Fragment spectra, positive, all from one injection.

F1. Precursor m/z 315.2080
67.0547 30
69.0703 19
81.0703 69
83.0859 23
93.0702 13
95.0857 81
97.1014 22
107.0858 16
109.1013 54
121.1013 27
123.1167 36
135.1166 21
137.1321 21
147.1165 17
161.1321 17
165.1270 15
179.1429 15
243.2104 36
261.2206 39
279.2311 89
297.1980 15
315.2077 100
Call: Mass differences fit H2O to 297.1980, HCl to 279.2311. Low-mass fragments fit 165.1270 C11H17O+, 161.1321 C12H17+, 147.1165 C11H15+, 137.1321 C10H17+, 135.1166 C10H15+, 123.1167 C9H15+, 121.1013 C9H13+, 109.1013 C8H13+, 107.0858 C8H11+, 97.1014 C7H13+, 95.0857 C7H11+, 93.0702 C7H9+, 81.0703 C6H9+. Formula: undetermined. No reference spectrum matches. It comes off at 752 s.

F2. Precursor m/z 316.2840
57.0704 12 C4H9+
69.0703 17 C5H9+
71.0860 14 C5H11+
73.0288 10 C3H5O2+
81.0702 17 C6H9+
83.0859 26 C6H11+
95.0858 22 C7H11+
97.1014 26 C7H13+
109.1009 16 C8H13+
111.1168 18 C8H15+
116.0706 61
123.1168 18 C9H15+ loss of C9H23NO3
134.0808 16
155.1425 13 C10H19O+ loss of C8H19NO2
227.2000 26 C14H27O2+ loss of C4H11NO
245.2256 25 C18H29+ loss of H9NO3
263.2363 38 C18H31O+ loss of 2 H2O + NH3
280.2621 32
281.2467 20 C18H33O2+ loss of H2O + NH3
298.2373 10
298.2727 100
299.2574 60 C18H35O3+ loss of NH3
Call: The ion is C18H38NO3+. It comes off at 791 s.

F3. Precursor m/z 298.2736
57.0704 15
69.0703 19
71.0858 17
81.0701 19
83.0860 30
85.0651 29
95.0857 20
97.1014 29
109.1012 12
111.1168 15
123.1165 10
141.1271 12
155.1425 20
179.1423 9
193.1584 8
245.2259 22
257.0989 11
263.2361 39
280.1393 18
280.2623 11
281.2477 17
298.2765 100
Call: Mass differences fit NH3 to 281.2477, H2O to 280.2623, H2O + NH3 to 263.2361. Low-mass fragments fit 155.1425 C10H19O+, 141.1271 C9H17O+, 123.1165 C9H15+, 111.1168 C8H15+, 109.1012 C8H13+, 97.1014 C7H13+, 95.0857 C7H11+, 85.0651 C5H9O+, 81.0701 C6H9+, 71.0858 C5H11+, 69.0703 C5H9+. Formula: undetermined. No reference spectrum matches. It comes off at 793 s.

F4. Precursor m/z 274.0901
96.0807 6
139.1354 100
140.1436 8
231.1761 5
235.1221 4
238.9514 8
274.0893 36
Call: Low-mass fragments fit 96.0807 C6H10N+. Formula: undetermined. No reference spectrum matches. It comes off at 842 s.

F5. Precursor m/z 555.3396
214.0476 3 C10H9NNaO3+
428.2399 55 C23H35NNaO5+ loss of C7H13NO
555.3378 100 C30H48N2NaO6+ precursor
Call: Best ion formula, uncertain: C30H48N2NaO6+. It comes off at 845 s.

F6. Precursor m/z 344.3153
88.0760 61 C4H10NO+
89.0600 53
133.0857 39
177.1118 11
327.2007 95
344.3150 100 C20H42NO3+ precursor
Call: Ion C20H42NO3+, likely [M+H]+ of C20H41NO3; structure open. Class: Fatty Acyls. It comes off at 902 s.
Chance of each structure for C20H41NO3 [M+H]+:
  N,N-bis(2-hydroxyethyl)hexadecanamide, CCCCCCCCCCCCCCCC(=O)N(CCO)CCO (20%)
  2-(2-hydroxyethylamino)ethyl hexadecanoate, CCCCCCCCCCCCCCCC(=O)OCCNCCO (in silico) (4%)
  not listed (76%)

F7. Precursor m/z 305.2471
81.0702 38 C6H9+
83.0859 17 C6H11+
107.0857 10 C8H11+ loss of C12H22O2
109.1013 23 C8H13+ loss of C12H20O2
121.1012 14 C9H13+ loss of C11H20O2
123.1165 22 C9H15+ loss of C11H18O2
135.0804 11 C9H11O+ loss of C11H22O
149.0958 25 C10H13O+ loss of C10H20O
163.1107 10 C11H15O+ loss of C9H18O
163.1484 10 C12H19+ loss of C8H14O2
173.1318 10 C13H17+ loss of C7H16O2
175.1476 17 C13H19+ loss of C7H14O2
189.1633 17 C14H21+ loss of C6H12O2
191.1059 9 C12H15O2+ loss of C8H18
205.1586 33 C14H21O+ loss of C6H12O
206.1653 11
207.1738 17 C14H23O+ loss of C6H10O
269.2255 20 C20H29+ loss of 2 H2O
287.2026 14
287.2356 59
288.0952 17
305.2461 100 C20H33O2+ precursor
Call: Ion C20H33O2+, likely [M+H]+ of C20H32O2; structure open. It comes off at 904 s.
Chance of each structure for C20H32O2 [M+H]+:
  C=CC(C)(O)CCC1=C(C)CC(=O)C2C(C)(C)CCCC12C (25%)
  C=CC(C)(O)CCC1(C)C2=C(C(=O)CC1C)C(C)(C)CCC2 (4%)
  not listed (71%)

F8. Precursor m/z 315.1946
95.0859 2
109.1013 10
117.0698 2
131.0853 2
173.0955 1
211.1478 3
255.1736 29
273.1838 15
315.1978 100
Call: Mass differences fit C2H2O to 273.1838, C2H4O2 to 255.1736. Low-mass fragments fit 173.0955 C12H13O+, 131.0853 C10H11+, 117.0698 C9H9+, 109.1013 C8H13+. Formula: undetermined. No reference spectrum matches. It comes off at 945 s.

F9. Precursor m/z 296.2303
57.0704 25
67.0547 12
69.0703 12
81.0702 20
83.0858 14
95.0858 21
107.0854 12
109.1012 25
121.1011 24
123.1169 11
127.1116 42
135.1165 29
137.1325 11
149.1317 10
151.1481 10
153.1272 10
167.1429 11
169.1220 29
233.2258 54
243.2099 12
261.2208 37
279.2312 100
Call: Best ion formula, uncertain: C18H31O3+. What was isolated is the M+1 isotope of that ion. It comes off at 946 s.

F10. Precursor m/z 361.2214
129.0180 75 C5H5O4+
157.0127 9 C6H5O5+
185.0803 91 C9H13O4+ loss of C9H20O3
259.1533 30 C13H23O5+ loss of C5H10O2
320.2551 100
320.2927 5
325.0795 5
Call: The ion is C18H33O7+. This scan alone may not settle the call. It comes off at 974 s.

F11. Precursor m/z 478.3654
86.0967 9 C5H12N+
104.1071 100 C5H14NO+
184.0729 67 C5H15NO4P+
311.2935 45 C20H39O2+ loss of C5H14NO3P
461.3822 4
478.3653 93 C25H53NO5P+ precursor
Call: Ion C25H53NO5P+, likely [M+H]+ of C25H52NO5P; structure open. It comes off at 991 s.

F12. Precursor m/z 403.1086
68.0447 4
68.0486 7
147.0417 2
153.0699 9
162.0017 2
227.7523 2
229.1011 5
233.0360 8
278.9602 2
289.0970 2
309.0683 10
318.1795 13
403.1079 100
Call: Ion C24H20O4P+, likely [M+H]+ of C24H19O4P; structure open. It comes off at 997 s.

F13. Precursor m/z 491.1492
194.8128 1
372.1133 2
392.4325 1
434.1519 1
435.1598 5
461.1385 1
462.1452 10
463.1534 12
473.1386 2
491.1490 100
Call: Mass differences fit H2O to 473.1386. Ranked ion formulas (unconfirmed): C31H23O6+ (score 0.63, explains 90%). If C31H23O6+: fragments: 473.1386 C31H21O5+, 463.1534 C30H23O5+, 461.1385 C30H21O5+, 435.1598 C29H23O4+. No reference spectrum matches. It comes off at 1004 s.

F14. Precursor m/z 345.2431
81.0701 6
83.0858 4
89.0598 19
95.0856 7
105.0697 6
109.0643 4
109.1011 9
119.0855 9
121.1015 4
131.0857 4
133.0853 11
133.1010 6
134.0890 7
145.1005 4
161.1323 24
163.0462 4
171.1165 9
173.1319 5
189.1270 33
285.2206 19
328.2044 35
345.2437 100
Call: Low-mass fragments fit 173.1319 C13H17+, 171.1165 C13H15+, 161.1323 C12H17+, 133.1010 C10H13+, 133.0853 C6H13O3+, 131.0857 C10H11+, 121.1015 C9H13+, 119.0855 C9H11+, 109.1011 C8H13+, 109.0643 C7H9O+, 105.0697 C8H9+, 95.0856 C7H11+, 89.0598 C4H9O2+, 83.0858 C6H11+, 81.0701 C6H9+. Ranked ion formulas (unconfirmed): C19H34FO4+ (score 0.19, explains 86%). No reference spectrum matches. It comes off at 1009 s.

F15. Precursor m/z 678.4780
57.0703 9 C4H9+
64.8842 4
71.0860 29 C5H11+
85.1014 13 C6H13+
87.0442 15 C4H7O2+
89.0600 78 C4H9O2+
97.0022 7
121.0643 8 C8H9O+
131.0704 8 C6H11O3+
133.0857 58 C6H13O3+
147.0798 4 C10H11O+
165.0909 9 C10H13O2+
167.1940 4
177.1118 16 C8H17O4+
206.1845 5
209.1158 3
247.2054 22 C17H27O+
291.2307 30 C19H31O2+
316.8887 5
335.2585 5 C21H35O3+
661.4498 36 C35H65O11+ loss of NH3
678.4775 100 C35H68NO11+ precursor
Call: [M+NH4]+ of C35H64O11; a weak lead is CC(C)CCCCCCc1ccc(OCCOCCOCCOCCOCCOCCOCCOCCOCCOCCO)cc1 or something close to it. It comes off at 1010 s.
Chance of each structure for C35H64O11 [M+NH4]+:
  CCCCCCCCCc1ccc(OCCOCCOCCOCCOCCOCCOCCOCCOCCOCCO)cc1 (29%)
  CCCCCCC(C)(C)c1ccc(OCCOCCOCCOCCOCCOCCOCCOCCOCCOCCO)cc1 (14%)
  CC(C)C(C)CC(C)(C)c1ccc(OCCOCCOCCOCCOCCOCCOCCOCCOCCOCCO)cc1 (6%)
  CC(C)CCCCCCc1ccc(OCCOCCOCCOCCOCCOCCOCCOCCOCCOCCO)cc1 (3%)
  not listed (48%)

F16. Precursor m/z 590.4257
57.0703 13 C4H9+
71.0860 38 C5H11+
85.1016 21 C6H13+
87.0442 12 C4H7O2+
89.0599 100
121.0646 17 C8H9O+
133.0856 63
147.0800 7 C10H11O+
165.0908 17 C10H13O2+
177.1117 18
209.1169 4 C12H17O3+
247.2063 23 C17H27O+
291.2306 28 C19H31O2+
447.2557 10
573.3976 73 C31H57O9+ loss of NH3
590.4246 100 C31H60NO9+ precursor
Call: [M+NH4]+ of C31H56O9; a weak lead is CCCCCCCCCc1ccc(OCCOCCOCCOCCOCCOCCOCCOCCO)cc1 or something close to it. It comes off at 1014 s.
Chance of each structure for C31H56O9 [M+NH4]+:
  CCCCCCCCCc1ccc(OCCOCCOCCOCCOCCOCCOCCOCCO)cc1 (42%)
  CCCCCCC(C)(C)c1ccc(OCCOCCOCCOCCOCCOCCOCCOCCO)cc1 (7%)
  CCC(C)CCC(CC)c1ccc(OCCOCCOCCOCCOCCOCCOCCOCCO)cc1 (3%)
  not listed (48%)

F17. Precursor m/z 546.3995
57.0705 9 C4H9+
71.0860 34 C5H11+
85.1014 18 C6H13+
87.0443 5 C4H7O2+
89.0600 77
121.0648 19 C8H9O+
133.0856 56
147.0801 9 C10H11O+
165.0905 23 C10H13O2+
177.1121 16
209.1178 11 C12H17O3+
247.2049 24 C17H27O+
291.2315 27 C19H31O2+
315.1786 4
403.2315 18 C20H35O8+ loss of C9H21N
529.3724 100 C29H53O8+ loss of NH3
546.3979 84 C29H56NO8+ precursor
Call: Tentatively CCCCCCCCCc1ccc(OCCOCCOCCOCCOCCOCCOCCO)cc1 (C29H52O8, [M+NH4]+). It comes off at 1015 s.
Chance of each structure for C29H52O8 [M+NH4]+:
  CCCCCCCCCc1ccc(OCCOCCOCCOCCOCCOCCOCCO)cc1 (55%)
  CCCCCCC(C)(C)c1ccc(OCCOCCOCCOCCOCCOCCOCCO)cc1 (9%)
  CCC(C)CCC(CC)c1ccc(OCCOCCOCCOCCOCCOCCOCCO)cc1 (4%)
  not listed (32%)

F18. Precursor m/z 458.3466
57.0704 8 C4H9+
67.8901 13
71.0860 21 C5H11+
85.1014 11 C6H13+
89.0600 43
121.0647 23 C8H9O+
133.0857 36
165.0907 27 C10H13O2+
177.1115 6
209.1169 9 C12H17O3+
247.2053 9 C17H27O+
291.2324 10
315.1794 59 C16H27O6+ loss of C9H21N
441.3199 100 C25H45O6+ loss of NH3
458.3456 22 C25H48NO6+ precursor
Call: [M+NH4]+ of C25H44O6; a weak lead is CCCCCCC(C)(C)c1ccc(OCCOCCOCCOCCOCCO)cc1 or something close to it. It comes off at 1020 s.
Chance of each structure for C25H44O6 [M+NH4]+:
  CCCCCCC(C)(C)c1ccc(OCCOCCOCCOCCOCCO)cc1 (40%)
  CCCCCCCCCc1ccc(OCCOCCOCCOCCOCCO)cc1 (12%)
  CCC(C)CCC(CC)c1ccc(OCCOCCOCCOCCOCCO)cc1 (3%)
  not listed (45%)

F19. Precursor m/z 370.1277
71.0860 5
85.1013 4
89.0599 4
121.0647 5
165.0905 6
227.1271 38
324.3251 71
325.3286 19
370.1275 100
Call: Low-mass fragments fit 121.0647 C8H9O+, 89.0599 C4H9O2+, 85.1013 C6H13+. Formula: undetermined. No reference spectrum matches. It comes off at 1021 s.

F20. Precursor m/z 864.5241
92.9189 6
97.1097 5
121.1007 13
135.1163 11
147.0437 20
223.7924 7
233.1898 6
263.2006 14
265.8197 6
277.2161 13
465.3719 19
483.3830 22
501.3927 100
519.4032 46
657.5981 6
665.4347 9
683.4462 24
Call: Low-mass fragments fit 135.1163 C10H15+, 121.1007 C9H13+. Formula: undetermined. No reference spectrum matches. It comes off at 1024 s.

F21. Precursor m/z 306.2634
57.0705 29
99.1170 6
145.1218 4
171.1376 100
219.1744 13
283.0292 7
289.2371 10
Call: Ion C16H36NO4+, likely [M+NH4]+ of C16H32O4; structure open. Much of the strong signal is not assigned to this ion. It comes off at 1038 s.

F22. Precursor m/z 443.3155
69.0703 23 C5H9+
81.0703 26 C6H9+
95.0858 45 C7H11+
107.0854 24 C8H11+
109.1012 63 C8H13+
121.1010 26 C9H13+
123.1167 30 C9H15+
127.1116 59 C8H15O+
135.1167 39 C10H15+
147.1163 21 C11H15+
149.1322 39 C11H17+
153.1270 27 C10H17O+
161.1317 19 C12H17+
163.1478 25 C12H19+
177.1634 21 C13H21+
207.1008 21 C12H15O3+
217.1942 22 C16H25+
249.2204 30 C17H29O+ loss of C11H14O3
283.1677 21
357.3149 19 C25H41O+ loss of C3H2O3
425.3038 100 C28H41O3+ loss of H2O
425.3764 64
Call: Best ion formula, uncertain: C28H43O4+. It comes off at 1043 s.

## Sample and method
Organism or sample type: Solanum caavurana
Instrument: Q Exactive Plus
Preparation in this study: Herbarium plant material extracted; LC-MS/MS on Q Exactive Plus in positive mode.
Run details: material: herbarium plant specimen; method: positive mode, Q Exactive Plus
Title: RFA Herbarium Solanum samples 2018
